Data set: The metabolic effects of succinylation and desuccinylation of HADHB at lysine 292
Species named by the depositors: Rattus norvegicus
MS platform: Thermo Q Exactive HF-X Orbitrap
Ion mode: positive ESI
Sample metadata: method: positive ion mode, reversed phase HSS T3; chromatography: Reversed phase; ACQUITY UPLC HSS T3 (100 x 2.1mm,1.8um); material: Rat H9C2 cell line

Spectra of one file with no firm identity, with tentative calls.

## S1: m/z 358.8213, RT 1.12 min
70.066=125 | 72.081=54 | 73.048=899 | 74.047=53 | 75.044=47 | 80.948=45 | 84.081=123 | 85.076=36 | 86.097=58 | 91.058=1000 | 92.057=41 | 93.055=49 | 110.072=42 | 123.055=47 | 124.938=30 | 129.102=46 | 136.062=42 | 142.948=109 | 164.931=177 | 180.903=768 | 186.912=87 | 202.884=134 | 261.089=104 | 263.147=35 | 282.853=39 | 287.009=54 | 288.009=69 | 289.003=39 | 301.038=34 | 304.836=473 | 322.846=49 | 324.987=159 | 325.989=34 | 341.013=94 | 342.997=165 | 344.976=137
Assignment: Fragments with one fitting formula: 86.097 C5H12N+, 84.081 C5H10N+, 72.081 C4H10N+, 70.066 C4H8N+.

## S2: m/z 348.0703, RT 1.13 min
97.029=83 <C5H5O2+> | 136.062=1000 <C5H6N5+ protonated adenine> | 137.066=21
Assignment: [M+H]+ of C10H14N5O7P, probably adenosine 5'-monophosphate, Nc1ncnc2c1ncn2C1OC(COP(=O)(O)O)C(O)C1O. Likely class: Purine nucleotides.
Candidates for C10H14N5O7P [M+H]+, with the chance of each: adenosine 5'-monophosphate, Nc1ncnc2c1ncn2C1OC(COP(=O)(O)O)C(O)C1O 0.79 | 2'-Adenylic acid, Nc1ncnc2c1ncn2C1OC(CO)C(O)C1OP(=O)(O)O 0.05 | 3'-AMP, Nc1ncnc2c1ncn2C1OC(CO)C(OP(=O)(O)O)C1O 0.04 | 7-(5-O-phosphono-ribofuranosyl)-7H-purin-2-amine, N=c1nc2ncn(C3OC(COP(=O)(O)O)C(O)C3O)c2c[nH]1 0.03 | something else 0.09

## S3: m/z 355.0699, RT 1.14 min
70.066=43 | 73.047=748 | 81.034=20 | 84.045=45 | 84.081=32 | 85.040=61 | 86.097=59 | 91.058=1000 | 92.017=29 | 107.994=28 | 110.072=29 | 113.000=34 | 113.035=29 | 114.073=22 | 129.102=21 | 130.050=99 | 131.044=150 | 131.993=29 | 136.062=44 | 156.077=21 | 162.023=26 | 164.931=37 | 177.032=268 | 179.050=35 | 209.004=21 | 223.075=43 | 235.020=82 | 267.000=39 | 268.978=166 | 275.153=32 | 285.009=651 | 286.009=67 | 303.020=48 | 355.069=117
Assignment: Reads as siloxane background ion.

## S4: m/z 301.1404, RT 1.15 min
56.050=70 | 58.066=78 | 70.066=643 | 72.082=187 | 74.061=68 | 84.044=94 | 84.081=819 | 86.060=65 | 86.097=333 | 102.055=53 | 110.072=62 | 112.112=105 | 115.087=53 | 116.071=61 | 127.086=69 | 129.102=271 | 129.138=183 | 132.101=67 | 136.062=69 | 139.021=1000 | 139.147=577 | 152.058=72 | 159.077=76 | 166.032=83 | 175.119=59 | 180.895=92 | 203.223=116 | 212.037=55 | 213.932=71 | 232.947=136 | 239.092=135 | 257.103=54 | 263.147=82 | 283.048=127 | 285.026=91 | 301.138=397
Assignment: Fragments with one fitting formula: 159.077 C6H11N2O3+, 136.062 C5H6N5+, 116.071 C5H10NO2+, 115.087 C5H11N2O+, 112.112 C7H14N+, 110.072 C5H8N3+, 102.055 C4H8NO2+, 86.097 C5H12N+, 86.060 C4H8NO+, 84.081 C5H10N+, 84.044 C4H6NO+, 74.061 C3H8NO+, 72.082 C4H10N+, 70.066 C4H8N+, 58.066 C3H8N+, 56.050 C3H6N+. Possible markers: 86.097 (leucine or isoleucine immonium), 84.081 (lysine or pipecolate immonium), 70.066 (proline immonium).

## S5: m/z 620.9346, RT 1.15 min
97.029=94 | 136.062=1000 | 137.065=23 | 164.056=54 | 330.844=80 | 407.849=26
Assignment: Fragments with one fitting formula: 136.062 C5H6N5+, 97.029 C5H5O2+. Possible markers: 136.062 (protonated adenine).

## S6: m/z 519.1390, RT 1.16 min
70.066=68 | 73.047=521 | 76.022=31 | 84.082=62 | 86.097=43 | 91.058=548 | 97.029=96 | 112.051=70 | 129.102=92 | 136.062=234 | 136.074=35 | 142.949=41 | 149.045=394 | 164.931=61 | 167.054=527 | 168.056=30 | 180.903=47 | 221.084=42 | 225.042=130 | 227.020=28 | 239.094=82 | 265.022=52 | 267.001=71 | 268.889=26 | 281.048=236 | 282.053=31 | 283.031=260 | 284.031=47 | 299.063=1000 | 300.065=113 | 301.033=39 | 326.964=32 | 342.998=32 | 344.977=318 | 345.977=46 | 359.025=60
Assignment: Fragments with one fitting formula: 149.045 C5H9O5+, 136.062 C5H6N5+, 112.051 C4H6N3O+, 97.029 C5H5O2+, 84.082 C5H10N+, 70.066 C4H8N+. Possible markers: 136.062 (protonated adenine).

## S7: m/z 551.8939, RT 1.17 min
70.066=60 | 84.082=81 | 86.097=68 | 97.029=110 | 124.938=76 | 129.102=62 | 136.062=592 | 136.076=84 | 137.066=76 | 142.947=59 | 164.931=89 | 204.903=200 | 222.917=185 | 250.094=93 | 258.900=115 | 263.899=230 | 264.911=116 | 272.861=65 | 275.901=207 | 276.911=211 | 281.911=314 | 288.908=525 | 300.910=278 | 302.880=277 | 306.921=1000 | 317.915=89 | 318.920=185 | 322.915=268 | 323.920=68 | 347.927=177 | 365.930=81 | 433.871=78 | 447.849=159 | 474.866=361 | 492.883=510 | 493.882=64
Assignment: Reads as inorganic or metal-containing ion.

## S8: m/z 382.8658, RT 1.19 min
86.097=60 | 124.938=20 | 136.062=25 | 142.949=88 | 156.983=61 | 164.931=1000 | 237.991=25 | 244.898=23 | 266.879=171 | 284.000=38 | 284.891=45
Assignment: Reads as inorganic or metal-containing ion.
